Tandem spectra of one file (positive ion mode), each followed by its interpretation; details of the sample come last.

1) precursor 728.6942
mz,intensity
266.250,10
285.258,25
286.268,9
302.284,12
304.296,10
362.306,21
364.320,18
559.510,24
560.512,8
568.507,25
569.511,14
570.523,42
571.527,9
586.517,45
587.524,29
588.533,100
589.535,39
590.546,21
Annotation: Ranked ion formulas (unconfirmed): C48H90NO3+ 0.14. RT 15.2 min.

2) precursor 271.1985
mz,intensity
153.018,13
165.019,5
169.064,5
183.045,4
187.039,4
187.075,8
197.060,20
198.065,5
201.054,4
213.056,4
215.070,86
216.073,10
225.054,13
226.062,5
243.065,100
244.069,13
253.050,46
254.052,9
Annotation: Best ion formula, uncertain: C14H27N2O3+. The call may need more than this one scan. RT 6.6 min.

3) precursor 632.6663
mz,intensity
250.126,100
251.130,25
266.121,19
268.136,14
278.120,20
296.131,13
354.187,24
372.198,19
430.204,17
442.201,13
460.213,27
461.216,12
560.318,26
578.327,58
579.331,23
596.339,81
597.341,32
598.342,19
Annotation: Unknown. RT 14.1 min.

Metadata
Source: Sorangium cellulosum
Mass spectrometer: maXis 4G
Study design: Method development for SPL-MS2, a data acquisition approach for LC-MS2 of myxobacterial extracts, compared with standard auto-MS2. Two Sorangium cellulosum strains were grown in several media, and extracts pooled from three biological replicates were measured in technical triplicate, together with medium blanks.
Sample metadata: strain: So ceGT47; medium: M medium; extract: culture extract; method: auto-MS2
Study: Sorangium cellulosum So ce38 and So ceGT47, various media, auto-MS2 and SPL-MS2
MassIVE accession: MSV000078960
